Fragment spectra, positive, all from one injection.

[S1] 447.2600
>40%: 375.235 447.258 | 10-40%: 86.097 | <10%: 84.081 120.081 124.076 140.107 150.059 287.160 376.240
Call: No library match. No confident formula. By mass alone: 140.107 C8H14NO+, 124.076 C7H10NO+, 120.081 C8H10N+, 86.097 C5H12N+, 84.081 C5H10N+. tR 4.0 min.

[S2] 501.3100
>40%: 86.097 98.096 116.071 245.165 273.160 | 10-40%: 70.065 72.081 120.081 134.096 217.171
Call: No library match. No confident formula. By mass alone: 134.096 C9H12N+, 120.081 C8H10N+, 116.071 C5H10NO2+, 98.096 C6H12N+, 86.097 C5H12N+, 72.081 C4H10N+, 70.065 C4H8N+. tR 4.0 min.

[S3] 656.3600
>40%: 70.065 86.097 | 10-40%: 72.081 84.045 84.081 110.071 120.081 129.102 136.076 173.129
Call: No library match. No confident formula. By mass alone: 173.129 C8H17N2O2+, 136.076 C8H10NO+, 129.102 C6H13N2O+, 120.081 C8H10N+, 110.071 C5H8N3+, 86.097 C5H12N+, 84.081 C5H10N+, 84.045 C4H6NO+, 72.081 C4H10N+, 70.065 C4H8N+. tR 4.0 min.

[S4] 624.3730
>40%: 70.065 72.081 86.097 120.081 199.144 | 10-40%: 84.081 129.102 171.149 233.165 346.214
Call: Ion C34H50N5O6+, likely [M+H]+ of C34H49N5O6; structure open. This scan alone may not settle the call. (p = 0.81). tR 4.0 min.
Possible structures for C34H49N5O6 [M+H]+ (probability): CCC(C)C(NC(=O)C(Cc1ccccc1)NC(=O)C(NC(=O)C(N)C(C)C)C(C)C)C(=O)NC(Cc1ccccc1)C(=O)O (in silico) (0.14) | other (0.86)
Annotated peaks: m/z 70.065 C4H8N+ | m/z 72.081 C4H10N+ | m/z 84.081 C5H10N+ | m/z 86.097 C5H12N+ | m/z 120.081 C8H10N+ | m/z 129.102 C6H13N2O+ | m/z 171.149 C9H19N2O+ | m/z 199.144 C10H19N2O2+ | m/z 233.165 C14H21N2O+ | m/z 346.214 C19H28N3O3+

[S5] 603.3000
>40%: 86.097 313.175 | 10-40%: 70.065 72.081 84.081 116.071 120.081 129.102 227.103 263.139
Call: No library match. No confident formula. By mass alone: 129.102 C6H13N2O+, 120.081 C8H10N+, 116.071 C5H10NO2+, 86.097 C5H12N+, 84.081 C5H10N+, 72.081 C4H10N+, 70.065 C4H8N+. tR 4.0 min.

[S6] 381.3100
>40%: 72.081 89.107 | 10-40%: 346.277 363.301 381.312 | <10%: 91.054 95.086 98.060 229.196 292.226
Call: Ion C22H41N2O3+, likely [M+H]+ of C22H40N2O3; structure open. (p = 0.82). tR 4.1 min.
Possible structures for C22H40N2O3 [M+H]+ (probability): CCCCCC(O)C=CC1CCC(=O)C1CCCCC(=O)NCCCCN (in silico) (0.11) | other (0.89)
Annotated peaks: m/z 72.081 C4H10N+ | m/z 89.107 C4H13N2+ | m/z 91.054 C7H7+ | m/z 95.086 C7H11+ | m/z 98.060 C5H8NO+ | m/z 292.226 C18H30NO2+ (C4H11NO lost) | m/z 363.301 C22H39N2O2+ (H2O lost) | m/z 381.312 C22H41N2O3+ precursor

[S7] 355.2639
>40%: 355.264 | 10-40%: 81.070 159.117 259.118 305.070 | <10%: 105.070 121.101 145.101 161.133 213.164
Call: Tentative composition C24H35O2+. (p = 0.76). tR 4.1 min.
Annotated peaks: m/z 81.070 C6H9+ | m/z 105.070 C8H9+ | m/z 121.101 C9H13+ | m/z 145.101 C11H13+ | m/z 159.117 C12H15+ (C12H20O2 lost) | m/z 161.133 C12H17+ (C12H18O2 lost) | m/z 213.164 C16H21+ (C8H14O2 lost) | m/z 355.264 C24H35O2+ precursor

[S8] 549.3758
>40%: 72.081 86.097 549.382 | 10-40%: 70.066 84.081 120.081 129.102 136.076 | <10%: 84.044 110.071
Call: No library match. No confident formula. By mass alone: 136.076 C8H10NO+, 129.102 C6H13N2O+, 120.081 C8H10N+, 110.071 C5H8N3+, 86.097 C5H12N+, 84.081 C5H10N+, 84.044 C4H6NO+, 72.081 C4H10N+, 70.066 C4H8N+. tR 4.1 min.

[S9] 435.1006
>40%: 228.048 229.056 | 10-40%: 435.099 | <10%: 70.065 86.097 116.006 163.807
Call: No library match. No confident formula. By mass alone: 86.097 C5H12N+, 70.065 C4H8N+. tR 4.1 min.

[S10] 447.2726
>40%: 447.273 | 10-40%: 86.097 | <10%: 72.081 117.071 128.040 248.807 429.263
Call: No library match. No confident formula. Neutral losses: H2O to 429.263. By mass alone: 86.097 C5H12N+, 72.081 C4H10N+. tR 4.2 min.

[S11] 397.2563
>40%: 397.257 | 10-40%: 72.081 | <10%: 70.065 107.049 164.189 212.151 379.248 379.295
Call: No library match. No confident formula. By mass alone: 107.049 C7H7O+, 72.081 C4H10N+, 70.065 C4H8N+. tR 4.2 min.

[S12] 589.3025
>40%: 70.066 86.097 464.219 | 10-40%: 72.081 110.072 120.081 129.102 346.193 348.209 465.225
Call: Tentative composition C33H41N4O6+. (p = 0.59). tR 4.3 min.
Possible structures for C33H40N4O6 [M+H]+ (probability): CC=C1C(=CC2=NC(=Cc3[nH]c(CC4NC(=O)C(CC)=C4C)c(C)c3CCC(=O)O)C(CCC(=O)O)=C2C)NC(=O)C1C (in silico) (0.11) | other (0.89)
Annotated peaks: m/z 70.066 C4H8N+ | m/z 72.081 C4H10N+ | m/z 86.097 C5H12N+ | m/z 110.072 C5H8N3+ | m/z 120.081 C8H10N+ | m/z 129.102 C6H13N2O+ | m/z 346.193 C22H24N3O+ | m/z 464.219 C26H30N3O5+ (C7H11NO lost) | m/z 465.225 C26H31N3O5+•

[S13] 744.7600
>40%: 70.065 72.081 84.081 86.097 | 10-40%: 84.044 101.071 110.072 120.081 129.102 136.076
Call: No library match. Candidate ion formulas, none certain: C50H98NO2+ (score 0.75, explains 72%). By mass alone: 136.076 C8H10NO+, 120.081 C8H10N+, 86.097 C5H12N+, 84.081 C5H10N+, 84.044 C4H6NO+, 72.081 C4H10N+, 70.065 C4H8N+. tR 4.3 min.

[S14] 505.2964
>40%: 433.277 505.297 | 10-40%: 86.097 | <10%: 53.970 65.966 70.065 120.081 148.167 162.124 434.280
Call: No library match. No confident formula. By mass alone: 120.081 C8H10N+, 86.097 C5H12N+. tR 4.3 min.

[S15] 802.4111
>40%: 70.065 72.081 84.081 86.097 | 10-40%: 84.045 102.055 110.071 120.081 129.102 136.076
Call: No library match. No confident formula. By mass alone: 136.076 C8H10NO+, 129.102 C6H13N2O+, 120.081 C8H10N+, 110.071 C5H8N3+, 102.055 C4H8NO2+, 86.097 C5H12N+, 84.081 C5H10N+, 84.045 C4H6NO+, 72.081 C4H10N+, 70.065 C4H8N+. tR 4.3 min.

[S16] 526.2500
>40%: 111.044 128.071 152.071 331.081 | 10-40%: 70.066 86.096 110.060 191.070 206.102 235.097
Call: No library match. No confident formula. By mass alone: 152.071 C8H10NO2+, 128.071 C6H10NO2+, 111.044 C6H7O2+, 110.060 C6H8NO+, 86.096 C5H12N+, 70.066 C4H8N+. tR 4.4 min.

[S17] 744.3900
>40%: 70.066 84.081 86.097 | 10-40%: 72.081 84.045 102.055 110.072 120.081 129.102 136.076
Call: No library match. No confident formula. By mass alone: 136.076 C8H10NO+, 129.102 C6H13N2O+, 120.081 C8H10N+, 110.072 C5H8N3+, 102.055 C4H8NO2+, 86.097 C5H12N+, 84.081 C5H10N+, 84.045 C4H6NO+, 72.081 C4H10N+, 70.066 C4H8N+. tR 4.4 min.

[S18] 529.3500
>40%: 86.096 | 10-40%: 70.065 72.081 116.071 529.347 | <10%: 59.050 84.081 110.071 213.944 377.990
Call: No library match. Candidate ion formulas, none certain: C28H45N6O4+ (score 0.10, explains 77%). By mass alone: 116.071 C5H10NO2+, 110.071 C5H8N3+, 86.096 C5H12N+, 84.081 C5H10N+, 72.081 C4H10N+, 70.065 C4H8N+. tR 4.4 min.

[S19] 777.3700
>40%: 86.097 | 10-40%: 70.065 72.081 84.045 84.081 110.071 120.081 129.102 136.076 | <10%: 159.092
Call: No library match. No confident formula. By mass alone: 159.092 C10H11N2+, 136.076 C8H10NO+, 129.102 C6H13N2O+, 120.081 C8H10N+, 110.071 C5H8N3+, 86.097 C5H12N+, 84.081 C5H10N+, 84.045 C4H6NO+, 72.081 C4H10N+, 70.065 C4H8N+. tR 4.4 min.

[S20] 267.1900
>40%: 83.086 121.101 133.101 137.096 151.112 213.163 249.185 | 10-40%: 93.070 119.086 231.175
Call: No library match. No confident formula. By mass alone: 133.101 C10H13+, 121.101 C9H13+, 119.086 C9H11+, 93.070 C7H9+, 83.086 C6H11+. tR 4.4 min.

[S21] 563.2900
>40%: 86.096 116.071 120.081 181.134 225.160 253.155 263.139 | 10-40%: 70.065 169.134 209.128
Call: Ion C28H43N4O6S+, likely [M+H]+ of C28H42N4O6S; structure open. (p = 0.85). tR 4.5 min.
Annotated peaks: m/z 70.065 C4H8N+ | m/z 86.096 C5H12N+ | m/z 116.071 C5H10NO2+ | m/z 120.081 C8H10N+ | m/z 169.134 C9H17N2O+ | m/z 181.134 C10H17N2O+ | m/z 209.128 C11H17N2O2+ | m/z 225.160 C12H21N2O2+ | m/z 253.155 C13H21N2O3+ | m/z 263.139 C14H19N2O3+

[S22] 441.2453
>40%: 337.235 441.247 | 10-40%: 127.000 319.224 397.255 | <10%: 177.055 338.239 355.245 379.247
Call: Ion C21H38NaO8+, likely [M+Na]+ of C21H38O8; structure open. (p = 0.84). tR 4.5 min.
Annotated peaks: m/z 127.000 C3H4NaO4+ | m/z 177.055 C10H9O3+ | m/z 319.224 C18H32NaO3+ (C3H6O5 lost) | m/z 337.235 C18H34NaO4+ (C3H4O4 lost) | m/z 355.245 C18H36NaO5+ (C3H2O3 lost) | m/z 379.247 C20H36NaO5+ (CH2O3 lost) | m/z 397.255 C20H38NaO6+ (CO2 lost) | m/z 441.247 C21H38NaO8+ precursor

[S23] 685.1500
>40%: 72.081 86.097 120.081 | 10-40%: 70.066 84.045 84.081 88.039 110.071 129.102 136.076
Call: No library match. Candidate ion formulas, none certain: C31H29N2O16+ (score 0.15, explains 93%). By mass alone: 136.076 C8H10NO+, 129.102 C6H13N2O+, 120.081 C8H10N+, 110.071 C5H8N3+, 88.039 C3H6NO2+, 86.097 C5H12N+, 84.081 C5H10N+, 84.045 C4H6NO+, 72.081 C4H10N+, 70.066 C4H8N+. tR 4.6 min.

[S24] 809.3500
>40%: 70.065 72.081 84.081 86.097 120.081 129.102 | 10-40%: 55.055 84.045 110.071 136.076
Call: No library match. No confident formula. By mass alone: 136.076 C8H10NO+, 129.102 C6H13N2O+, 120.081 C8H10N+, 110.071 C5H8N3+, 86.097 C5H12N+, 84.081 C5H10N+, 84.045 C4H6NO+, 72.081 C4H10N+, 70.065 C4H8N+, 55.055 C4H7+. tR 4.6 min.

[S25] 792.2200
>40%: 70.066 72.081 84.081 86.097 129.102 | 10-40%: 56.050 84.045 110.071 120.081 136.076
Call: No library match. No confident formula. By mass alone: 136.076 C8H10NO+, 129.102 C6H13N2O+, 120.081 C8H10N+, 110.071 C5H8N3+, 86.097 C5H12N+, 84.081 C5H10N+, 84.045 C4H6NO+, 72.081 C4H10N+, 70.066 C4H8N+, 56.050 C3H6N+. tR 4.7 min.

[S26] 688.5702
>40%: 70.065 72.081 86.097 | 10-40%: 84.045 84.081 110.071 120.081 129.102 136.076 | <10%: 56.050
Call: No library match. No confident formula. By mass alone: 136.076 C8H10NO+, 129.102 C6H13N2O+, 120.081 C8H10N+, 110.071 C5H8N3+, 86.097 C5H12N+, 84.081 C5H10N+, 84.045 C4H6NO+, 72.081 C4H10N+, 70.065 C4H8N+, 56.050 C3H6N+. tR 4.8 min.

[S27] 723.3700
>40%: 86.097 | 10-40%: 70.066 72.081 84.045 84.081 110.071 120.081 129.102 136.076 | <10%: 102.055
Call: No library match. Candidate ion formulas, none certain: C36H55N2O13+ (score 0.14, explains 92%). By mass alone: 136.076 C8H10NO+, 129.102 C6H13N2O+, 120.081 C8H10N+, 110.071 C5H8N3+, 102.055 C4H8NO2+, 86.097 C5H12N+, 84.081 C5H10N+, 84.045 C4H6NO+, 72.081 C4H10N+, 70.066 C4H8N+. tR 4.8 min.

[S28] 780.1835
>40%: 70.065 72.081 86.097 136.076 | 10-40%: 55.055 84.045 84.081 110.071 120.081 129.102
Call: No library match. No confident formula. By mass alone: 136.076 C8H10NO+, 129.102 C6H13N2O+, 120.081 C8H10N+, 110.071 C5H8N3+, 86.097 C5H12N+, 84.081 C5H10N+, 84.045 C4H6NO+, 72.081 C4H10N+, 70.065 C4H8N+, 55.055 C4H7+. tR 4.8 min.

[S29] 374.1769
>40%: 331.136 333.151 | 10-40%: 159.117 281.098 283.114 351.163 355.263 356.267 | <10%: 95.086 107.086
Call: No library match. No confident formula. Neutral losses: C3H9NO2 to 283.114. By mass alone: 159.117 C12H15+, 107.086 C8H11+, 95.086 C7H11+. tR 4.9 min.

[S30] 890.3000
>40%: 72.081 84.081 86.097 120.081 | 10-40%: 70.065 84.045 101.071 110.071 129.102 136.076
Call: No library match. No confident formula. By mass alone: 136.076 C8H10NO+, 129.102 C6H13N2O+, 120.081 C8H10N+, 110.071 C5H8N3+, 101.071 C4H9N2O+, 86.097 C5H12N+, 84.081 C5H10N+, 84.045 C4H6NO+, 72.081 C4H10N+, 70.065 C4H8N+. tR 4.9 min.

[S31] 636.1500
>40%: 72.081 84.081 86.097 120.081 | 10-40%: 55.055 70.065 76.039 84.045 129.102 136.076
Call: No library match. Candidate ion formulas, none certain: C27H30N3O13S+ (score 0.30, explains 95%). By mass alone: 136.076 C8H10NO+, 129.102 C6H13N2O+, 120.081 C8H10N+, 86.097 C5H12N+, 84.081 C5H10N+, 84.045 C4H6NO+, 76.039 C2H6NO2+, 72.081 C4H10N+, 70.065 C4H8N+, 55.055 C4H7+. tR 5.0 min.

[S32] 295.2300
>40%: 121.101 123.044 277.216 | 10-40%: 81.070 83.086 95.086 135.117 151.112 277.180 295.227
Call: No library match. No confident formula. By mass alone: 95.086 C7H11+, 83.086 C6H11+, 81.070 C6H9+. tR 5.0 min.

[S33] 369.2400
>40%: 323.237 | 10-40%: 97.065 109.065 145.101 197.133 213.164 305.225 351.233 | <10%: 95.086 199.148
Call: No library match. No confident formula. Neutral losses: CH2O2 + H2O to 305.225. By mass alone: 145.101 C11H13+, 109.065 C7H9O+, 97.065 C6H9O+, 95.086 C7H11+. tR 5.0 min.

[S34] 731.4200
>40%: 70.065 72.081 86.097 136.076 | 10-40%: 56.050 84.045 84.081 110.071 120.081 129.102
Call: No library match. No confident formula. By mass alone: 136.076 C8H10NO+, 129.102 C6H13N2O+, 120.081 C8H10N+, 110.071 C5H8N3+, 86.097 C5H12N+, 84.081 C5H10N+, 84.045 C4H6NO+, 72.081 C4H10N+, 70.065 C4H8N+, 56.050 C3H6N+. tR 5.1 min.

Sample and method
Organism: Mus musculus
Mass spectrometer: Q Exactive
Preparation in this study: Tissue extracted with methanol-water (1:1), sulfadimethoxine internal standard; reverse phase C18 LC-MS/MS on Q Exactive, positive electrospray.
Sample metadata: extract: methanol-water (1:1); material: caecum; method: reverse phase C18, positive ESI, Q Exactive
Study: ABX 3D Mouse Plates 1-16
Tags: 3DMouse
